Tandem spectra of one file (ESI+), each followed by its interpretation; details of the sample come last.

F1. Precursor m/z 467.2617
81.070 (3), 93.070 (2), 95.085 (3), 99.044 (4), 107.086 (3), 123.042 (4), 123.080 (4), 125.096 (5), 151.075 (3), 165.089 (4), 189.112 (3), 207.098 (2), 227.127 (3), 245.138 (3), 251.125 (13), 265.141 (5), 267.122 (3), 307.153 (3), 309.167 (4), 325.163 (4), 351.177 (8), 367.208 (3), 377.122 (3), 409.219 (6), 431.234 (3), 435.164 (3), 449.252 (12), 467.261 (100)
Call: Likely formula C23H40O8 ([M+Na]+, ion C23H40NaO8+). A better scan would help confirm this. Eluted at 4.3 min.
Assigned peaks: m/z 81.070 C6H9+; m/z 93.070 C7H9+; m/z 95.085 C7H11+; m/z 99.044 C5H7O2+; m/z 107.086 C8H11+; m/z 123.042 C5H8NaO2+; m/z 123.080 C8H11O+; m/z 125.096 C8H13O+; m/z 151.075 C9H11O2+; m/z 165.089 C8H14NaO2+; m/z 189.112 C9H17O4+; m/z 207.098 C10H16NaO3+; m/z 227.127 C12H19O4+; m/z 245.138 C12H21O5+; m/z 251.125 C12H20NaO4+; m/z 265.141 C13H22NaO4+; m/z 267.122 C14H19O5+; m/z 309.167 C15H26NaO5+; m/z 325.163 C15H26NaO6+; m/z 351.177 C17H28NaO6+; m/z 367.208 C18H32NaO6+; m/z 409.219 C20H34NaO7+ (loss of C3H6O); m/z 449.252 C23H38NaO7+ (loss of H2O); m/z 467.261 C23H40NaO8+ (precursor)

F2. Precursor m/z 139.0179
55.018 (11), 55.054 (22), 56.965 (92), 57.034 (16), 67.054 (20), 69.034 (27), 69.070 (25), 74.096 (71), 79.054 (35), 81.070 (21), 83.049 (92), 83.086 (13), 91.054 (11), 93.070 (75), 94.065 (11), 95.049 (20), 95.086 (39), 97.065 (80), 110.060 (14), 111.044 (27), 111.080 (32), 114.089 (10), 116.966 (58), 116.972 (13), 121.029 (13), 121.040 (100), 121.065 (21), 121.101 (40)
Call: By mass alone: 57.034 C3H5O+, 55.054 C4H7+. Formula: undetermined. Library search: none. Eluted at 4.3 min.

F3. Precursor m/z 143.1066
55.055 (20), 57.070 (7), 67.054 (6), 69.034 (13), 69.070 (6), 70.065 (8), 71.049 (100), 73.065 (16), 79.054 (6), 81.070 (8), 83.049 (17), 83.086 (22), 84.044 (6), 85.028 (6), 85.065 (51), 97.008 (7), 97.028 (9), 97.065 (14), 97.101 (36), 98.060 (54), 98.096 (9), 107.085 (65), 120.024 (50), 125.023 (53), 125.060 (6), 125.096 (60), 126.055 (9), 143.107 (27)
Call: Likely formula C8H14O2 ([M+H]+, ion C8H15O2+). Eluted at 4.6 min.
Assigned peaks: m/z 55.055 C4H7+ (loss of C4H8O2); m/z 57.070 C4H9+ (loss of C4H6O2); m/z 67.054 C5H7+ (loss of C3H8O2); m/z 69.034 C4H5O+ (loss of C4H10O); m/z 69.070 C5H9+ (loss of C3H6O2); m/z 71.049 C4H7O+ (loss of C4H8O); m/z 73.065 C4H9O+ (loss of C4H6O); m/z 79.054 C6H7+ (loss of C2H8O2); m/z 81.070 C6H9+ (loss of C2H6O2); m/z 83.049 C5H7O+ (loss of C3H8O); m/z 83.086 C6H11+ (loss of C2H4O2); m/z 85.028 C4H5O2+ (loss of C4H10); m/z 85.065 C5H9O+ (loss of C3H6O); m/z 97.065 C6H9O+ (loss of C2H6O); m/z 97.101 C7H13+ (loss of CH2O2); m/z 107.085 C8H11+ (loss of 2 H2O); m/z 125.096 C8H13O+ (loss of H2O); m/z 143.107 C8H15O2+ (precursor)

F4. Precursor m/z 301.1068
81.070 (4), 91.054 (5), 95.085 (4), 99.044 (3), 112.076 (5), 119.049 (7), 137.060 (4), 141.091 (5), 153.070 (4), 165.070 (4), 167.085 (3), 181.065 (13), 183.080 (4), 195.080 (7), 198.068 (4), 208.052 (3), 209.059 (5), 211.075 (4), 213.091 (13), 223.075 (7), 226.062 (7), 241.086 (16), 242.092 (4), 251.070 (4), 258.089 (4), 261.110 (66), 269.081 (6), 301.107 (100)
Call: The ion is C17H17O5+. Eluted at 4.5 min.

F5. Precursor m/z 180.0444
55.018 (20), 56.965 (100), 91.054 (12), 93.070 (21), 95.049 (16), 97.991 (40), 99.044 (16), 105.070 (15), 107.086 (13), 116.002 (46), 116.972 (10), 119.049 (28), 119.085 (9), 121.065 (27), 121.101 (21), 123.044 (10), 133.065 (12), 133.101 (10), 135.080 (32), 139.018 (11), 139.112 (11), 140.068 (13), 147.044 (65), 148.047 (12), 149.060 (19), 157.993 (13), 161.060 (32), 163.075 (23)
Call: By mass alone: 105.070 C8H9+, 55.018 C3H3O+. Formula: undetermined. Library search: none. Eluted at 4.3 min.

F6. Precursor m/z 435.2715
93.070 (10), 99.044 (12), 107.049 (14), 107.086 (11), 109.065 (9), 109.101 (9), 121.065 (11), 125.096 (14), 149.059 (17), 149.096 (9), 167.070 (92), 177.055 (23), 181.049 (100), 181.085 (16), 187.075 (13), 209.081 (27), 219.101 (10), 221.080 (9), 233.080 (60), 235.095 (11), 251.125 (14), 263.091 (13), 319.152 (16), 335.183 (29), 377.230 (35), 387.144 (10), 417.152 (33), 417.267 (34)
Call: By mass alone: 149.096 C10H13O+, 125.096 C8H13O+, 121.065 C8H9O+, 109.101 C8H13+, 109.065 C7H9O+, 107.086 C8H11+, 107.049 C7H7O+, 99.044 C5H7O2+, 93.070 C7H9+. Formula: undetermined. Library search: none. Eluted at 4.5 min.

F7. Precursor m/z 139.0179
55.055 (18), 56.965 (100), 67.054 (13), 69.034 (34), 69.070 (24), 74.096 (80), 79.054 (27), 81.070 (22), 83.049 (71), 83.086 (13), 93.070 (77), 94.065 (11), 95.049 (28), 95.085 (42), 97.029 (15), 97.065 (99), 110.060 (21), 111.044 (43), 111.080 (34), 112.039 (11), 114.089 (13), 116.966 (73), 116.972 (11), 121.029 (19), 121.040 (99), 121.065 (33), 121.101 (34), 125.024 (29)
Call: By mass alone: 55.055 C4H7+. Formula: undetermined. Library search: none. Eluted at 4.2 min.

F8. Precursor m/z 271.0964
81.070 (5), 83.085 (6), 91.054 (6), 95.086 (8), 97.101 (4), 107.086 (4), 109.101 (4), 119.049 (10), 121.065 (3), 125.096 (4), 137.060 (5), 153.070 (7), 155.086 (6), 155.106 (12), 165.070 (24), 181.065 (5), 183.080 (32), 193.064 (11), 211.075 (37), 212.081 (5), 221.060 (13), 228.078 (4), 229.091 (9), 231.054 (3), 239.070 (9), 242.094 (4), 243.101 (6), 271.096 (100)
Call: Tentatively COc1cc(C=Cc2ccc(O)c(C=O)c2)ccc1O or a related isomer (C16H14O4, [M+H]+). Class: Stilbenes. Eluted at 4.6 min.
Assigned peaks: m/z 81.070 C6H9+; m/z 91.054 C7H7+; m/z 107.086 C8H11+; m/z 119.049 C8H7O+; m/z 121.065 C8H9O+; m/z 137.060 C8H9O2+; m/z 153.070 C12H9+; m/z 155.086 C12H11+; m/z 165.070 C13H9+; m/z 181.065 C13H9O+ (loss of C3H6O3); m/z 183.080 C13H11O+ (loss of C3H4O3); m/z 193.064 C14H9O+ (loss of C2H6O3); m/z 211.075 C14H11O2+ (loss of C2H4O2); m/z 221.060 C15H9O2+ (loss of CH6O2); m/z 228.078 C14H12O3+•; m/z 239.070 C15H11O3+ (loss of CH4O); m/z 242.094 C15H14O3+•; m/z 243.101 C15H15O3+ (loss of CO); m/z 271.096 C16H15O4+ (precursor)
Possible structures for C16H14O4 [M+H]+ (probability): COc1cc(C=Cc2ccc(O)c(C=O)c2)ccc1O: 0.12; COc1cc(C=Cc2ccc(O)cc2)cc(C=O)c1O (in silico): 0.05; none of these: 0.83

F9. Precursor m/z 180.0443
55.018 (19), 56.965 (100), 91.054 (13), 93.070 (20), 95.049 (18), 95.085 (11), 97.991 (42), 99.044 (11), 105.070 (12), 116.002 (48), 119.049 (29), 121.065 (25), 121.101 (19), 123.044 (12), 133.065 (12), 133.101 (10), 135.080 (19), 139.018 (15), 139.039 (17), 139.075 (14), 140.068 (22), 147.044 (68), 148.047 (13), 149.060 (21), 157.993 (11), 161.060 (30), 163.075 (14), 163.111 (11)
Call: Reads as calcium adduct ion (CaC6H10N3O+). A better scan would help confirm this. Eluted at 4.7 min.

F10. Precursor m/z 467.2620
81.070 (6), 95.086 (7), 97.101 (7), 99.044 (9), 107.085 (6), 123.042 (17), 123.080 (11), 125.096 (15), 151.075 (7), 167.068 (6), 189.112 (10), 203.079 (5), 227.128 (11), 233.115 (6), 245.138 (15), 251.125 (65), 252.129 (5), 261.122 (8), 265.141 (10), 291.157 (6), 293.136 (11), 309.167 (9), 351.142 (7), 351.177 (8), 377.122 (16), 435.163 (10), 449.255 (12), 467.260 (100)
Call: Tentative composition C23H40NaO8+. The call may need more than this one scan. Eluted at 4.6 min.
Assigned peaks: m/z 81.070 C6H9+; m/z 95.086 C7H11+; m/z 97.101 C7H13+; m/z 99.044 C5H7O2+; m/z 107.085 C8H11+; m/z 123.042 C5H8NaO2+; m/z 123.080 C8H11O+; m/z 125.096 C8H13O+; m/z 151.075 C9H11O2+; m/z 167.068 C7H12NaO3+; m/z 189.112 C9H17O4+; m/z 227.128 C12H19O4+; m/z 233.115 C12H18NaO3+; m/z 245.138 C12H21O5+; m/z 251.125 C12H20NaO4+; m/z 265.141 C13H22NaO4+; m/z 291.157 C15H24NaO4+; m/z 293.136 C14H22NaO5+; m/z 309.167 C15H26NaO5+; m/z 351.142 C16H24NaO7+; m/z 351.177 C17H28NaO6+; m/z 467.260 C23H40NaO8+ (precursor)

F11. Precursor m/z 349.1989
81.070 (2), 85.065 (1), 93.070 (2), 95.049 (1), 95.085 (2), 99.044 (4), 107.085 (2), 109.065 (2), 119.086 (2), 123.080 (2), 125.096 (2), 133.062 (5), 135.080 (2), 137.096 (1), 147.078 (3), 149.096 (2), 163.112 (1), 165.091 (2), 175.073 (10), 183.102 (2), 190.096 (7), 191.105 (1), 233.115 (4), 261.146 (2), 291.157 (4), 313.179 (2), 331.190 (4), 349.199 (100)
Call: Tentative composition C18H30NaO5+. Eluted at 4.4 min.
Assigned peaks: m/z 81.070 C6H9+; m/z 85.065 C5H9O+; m/z 93.070 C7H9+; m/z 95.049 C6H7O+; m/z 95.085 C7H11+; m/z 99.044 C5H7O2+; m/z 107.085 C8H11+; m/z 109.065 C7H9O+; m/z 119.086 C9H11+; m/z 123.080 C8H11O+; m/z 125.096 C8H13O+; m/z 133.062 C7H10NaO+; m/z 135.080 C9H11O+; m/z 137.096 C9H13O+; m/z 147.078 C8H12NaO+; m/z 149.096 C10H13O+; m/z 163.112 C11H15O+; m/z 165.091 C10H13O2+; m/z 175.073 C9H12NaO2+; m/z 183.102 C10H15O3+; m/z 191.105 C10H16NaO2+; m/z 233.115 C12H18NaO3+; m/z 261.146 C14H22NaO3+ (loss of C4H8O2); m/z 291.157 C15H24NaO4+ (loss of C3H6O); m/z 349.199 C18H30NaO5+ (precursor)

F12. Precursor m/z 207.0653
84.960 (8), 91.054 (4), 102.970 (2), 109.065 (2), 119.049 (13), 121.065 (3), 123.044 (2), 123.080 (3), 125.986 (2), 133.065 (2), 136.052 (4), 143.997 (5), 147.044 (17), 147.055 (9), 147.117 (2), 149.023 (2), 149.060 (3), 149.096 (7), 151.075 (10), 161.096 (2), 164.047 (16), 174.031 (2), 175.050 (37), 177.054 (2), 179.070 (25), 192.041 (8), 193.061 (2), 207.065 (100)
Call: The ion is C11H11O4+. Eluted at 4.3 min.
Assigned peaks: m/z 91.054 C7H7+; m/z 109.065 C7H9O+ (loss of C4H2O3); m/z 119.049 C8H7O+ (loss of C3H4O3); m/z 121.065 C8H9O+ (loss of C3H2O3); m/z 123.044 C7H7O2+ (loss of C4H4O2); m/z 123.080 C8H11O+ (loss of C3O3); m/z 133.065 C9H9O+ (loss of C2H2O3); m/z 136.052 C8H8O2+•; m/z 147.044 C9H7O2+ (loss of C2H4O2); m/z 149.023 C8H5O3+ (loss of C3H6O); m/z 149.060 C9H9O2+ (loss of C2H2O2); m/z 151.075 C9H11O2+ (loss of C2O2); m/z 164.047 C9H8O3+•; m/z 179.070 C10H11O3+ (loss of CO); m/z 192.041 C10H8O4+•; m/z 207.065 C11H11O4+ (precursor)
Possible structures (probability): Citropten, COc1cc(OC)c2ccc(=O)oc2c1 as [M+H]+: 0.07; 6-Hydroxy-7-methoxy-4-methyl-2H-chromen-2-one, COc1cc2oc(=O)cc(C)c2cc1O as [M+H]+: 0.06; Scalpturan, COc1ccc2c(c1O)C(=O)C(C)(O)OC2 as [M+H-H2O]+: 0.04; none of these: 0.83

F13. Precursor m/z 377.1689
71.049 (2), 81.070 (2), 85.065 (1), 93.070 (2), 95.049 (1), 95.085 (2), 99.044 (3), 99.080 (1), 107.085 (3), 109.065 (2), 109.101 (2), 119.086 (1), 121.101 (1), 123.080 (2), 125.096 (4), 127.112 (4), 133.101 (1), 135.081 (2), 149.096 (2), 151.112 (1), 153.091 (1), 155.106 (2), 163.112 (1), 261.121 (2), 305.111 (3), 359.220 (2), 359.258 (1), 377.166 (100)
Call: By mass alone: 163.112 C11H15O+, 155.106 C9H15O2+, 153.091 C9H13O2+, 151.112 C10H15O+, 149.096 C10H13O+, 135.081 C9H11O+, 133.101 C10H13+, 127.112 C8H15O+, 125.096 C8H13O+, 123.080 C8H11O+, 121.101 C9H13+, 119.086 C9H11+, 109.101 C8H13+, 109.065 C7H9O+, 107.085 C8H11+, 99.080 C6H11O+, 99.044 C5H7O2+, 95.085 C7H11+, 95.049 C6H7O+, 93.070 C7H9+, 85.065 C5H9O+, 81.070 C6H9+, 71.049 C4H7O+. Formula: undetermined. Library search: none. Eluted at 4.7 min.

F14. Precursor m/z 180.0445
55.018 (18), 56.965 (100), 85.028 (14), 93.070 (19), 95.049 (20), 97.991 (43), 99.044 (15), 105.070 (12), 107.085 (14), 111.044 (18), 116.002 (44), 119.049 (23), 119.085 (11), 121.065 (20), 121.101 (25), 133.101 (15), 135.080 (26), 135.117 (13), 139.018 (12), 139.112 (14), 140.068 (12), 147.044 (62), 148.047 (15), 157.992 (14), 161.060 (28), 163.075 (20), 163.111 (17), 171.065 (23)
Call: By mass alone: 105.070 C8H9+, 85.028 C4H5O2+, 55.018 C3H3O+. Formula: undetermined. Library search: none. Eluted at 4.1 min.

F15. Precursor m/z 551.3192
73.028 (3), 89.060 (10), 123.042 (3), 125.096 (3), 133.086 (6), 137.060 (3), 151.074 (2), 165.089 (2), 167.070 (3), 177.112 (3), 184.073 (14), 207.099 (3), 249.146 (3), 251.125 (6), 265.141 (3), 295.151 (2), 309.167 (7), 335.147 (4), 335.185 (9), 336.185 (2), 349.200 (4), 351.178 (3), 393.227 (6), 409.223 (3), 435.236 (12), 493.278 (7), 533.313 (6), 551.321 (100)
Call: By mass alone: 137.060 C8H9O2+, 133.086 C6H13O3+, 125.096 C8H13O+, 89.060 C4H9O2+, 73.028 C3H5O2+. Often a marker: 133.086 (polyethylene glycol unit), 89.060 (polyethylene glycol unit); isomers are possible. Formula: undetermined. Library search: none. Eluted at 4.7 min.

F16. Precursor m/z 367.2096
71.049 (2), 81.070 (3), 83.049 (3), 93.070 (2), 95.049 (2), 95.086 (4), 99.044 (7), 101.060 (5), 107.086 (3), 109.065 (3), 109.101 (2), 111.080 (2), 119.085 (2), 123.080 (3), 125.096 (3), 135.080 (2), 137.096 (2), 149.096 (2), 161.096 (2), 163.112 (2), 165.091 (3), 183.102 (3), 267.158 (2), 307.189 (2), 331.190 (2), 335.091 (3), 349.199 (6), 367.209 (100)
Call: Tentative composition C20H31O6+. Eluted at 4.5 min.
Assigned peaks: m/z 71.049 C4H7O+; m/z 81.070 C6H9+; m/z 83.049 C5H7O+; m/z 93.070 C7H9+; m/z 95.049 C6H7O+; m/z 95.086 C7H11+; m/z 99.044 C5H7O2+; m/z 101.060 C5H9O2+; m/z 107.086 C8H11+; m/z 109.065 C7H9O+; m/z 109.101 C8H13+; m/z 111.080 C7H11O+; m/z 119.085 C9H11+; m/z 123.080 C8H11O+; m/z 125.096 C8H13O+; m/z 135.080 C9H11O+; m/z 137.096 C9H13O+; m/z 149.096 C10H13O+; m/z 161.096 C11H13O+; m/z 163.112 C11H15O+; m/z 165.091 C10H13O2+; m/z 183.102 C10H15O3+; m/z 267.158 C15H23O4+; m/z 331.190 C20H27O4+ (loss of 2 H2O); m/z 367.209 C20H31O6+ (precursor)

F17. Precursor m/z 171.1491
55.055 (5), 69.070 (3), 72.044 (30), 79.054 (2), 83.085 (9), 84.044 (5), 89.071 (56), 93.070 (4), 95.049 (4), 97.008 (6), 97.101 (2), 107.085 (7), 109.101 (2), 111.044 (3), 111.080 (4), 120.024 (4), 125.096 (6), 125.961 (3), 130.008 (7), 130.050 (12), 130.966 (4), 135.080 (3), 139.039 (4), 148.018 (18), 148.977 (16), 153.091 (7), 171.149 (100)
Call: Tentatively 3-Cyclohexyl-1,1-dimethylurea, CN(C)C(=O)NC1CCCCC1 or a related isomer (C9H18N2O, [M+H]+). Eluted at 4.3 min.
Assigned peaks: m/z 55.055 C4H7+; m/z 69.070 C5H9+; m/z 72.044 C3H6NO+ (loss of C6H13N); m/z 79.054 C6H7+ (loss of C3H12N2O); m/z 83.085 C6H11+ (loss of C3H8N2O); m/z 84.044 C4H6NO+ (loss of C5H13N); m/z 89.071 C3H9N2O+ (loss of C6H10); m/z 93.070 C7H9+ (loss of C2H10N2O); m/z 97.101 C7H13+ (loss of C2H6N2O); m/z 107.085 C8H11+ (loss of CH8N2O); m/z 109.101 C8H13+ (loss of CH6N2O); m/z 111.080 C7H11O+ (loss of C2H8N2); m/z 125.096 C8H13O+ (loss of CH6N2); m/z 171.149 C9H19N2O+ (precursor)
Possible structures for C9H18N2O [M+H]+ (probability): 3-Cyclohexyl-1,1-dimethylurea, CN(C)C(=O)NC1CCCCC1: 0.47; none of these: 0.53

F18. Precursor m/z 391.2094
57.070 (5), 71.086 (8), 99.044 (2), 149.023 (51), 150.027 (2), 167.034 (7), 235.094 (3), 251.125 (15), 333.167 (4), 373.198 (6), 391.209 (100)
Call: Likely formula C20H32O6 ([M+Na]+, ion C20H32NaO6+). Eluted at 4.2 min.
Assigned peaks: m/z 57.070 C4H9+; m/z 71.086 C5H11+; m/z 99.044 C5H7O2+; m/z 149.023 C8H5O3+; m/z 167.034 C8H7O4+; m/z 235.094 C11H16NaO4+; m/z 251.125 C12H20NaO4+; m/z 333.167 C17H26NaO5+ (loss of C3H6O); m/z 373.198 C20H30NaO5+ (loss of H2O); m/z 391.209 C20H32NaO6+ (precursor)

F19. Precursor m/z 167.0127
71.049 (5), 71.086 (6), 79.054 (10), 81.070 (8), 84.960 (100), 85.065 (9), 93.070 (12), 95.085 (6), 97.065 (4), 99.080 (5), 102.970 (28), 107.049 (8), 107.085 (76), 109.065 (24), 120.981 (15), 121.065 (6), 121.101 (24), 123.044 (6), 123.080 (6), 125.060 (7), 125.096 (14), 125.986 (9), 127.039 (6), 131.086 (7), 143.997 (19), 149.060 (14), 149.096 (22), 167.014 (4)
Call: Reads as inorganic or metal-containing ion. A better scan would help confirm this. Eluted at 4.6 min.

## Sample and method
Source given for the study: built environment
Instrument: Q Exactive
Preparation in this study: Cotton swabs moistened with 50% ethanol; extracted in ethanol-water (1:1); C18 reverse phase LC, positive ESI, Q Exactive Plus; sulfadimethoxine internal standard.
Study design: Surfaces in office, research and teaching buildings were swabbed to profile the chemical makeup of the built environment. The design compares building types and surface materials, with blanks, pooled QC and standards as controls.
Run details: method: C18 positive ESI Q Exactive Plus; extract: 50% ethanol; surface location: couch_Rarmrest; material: wood surface swab; setting: teaching building
Project: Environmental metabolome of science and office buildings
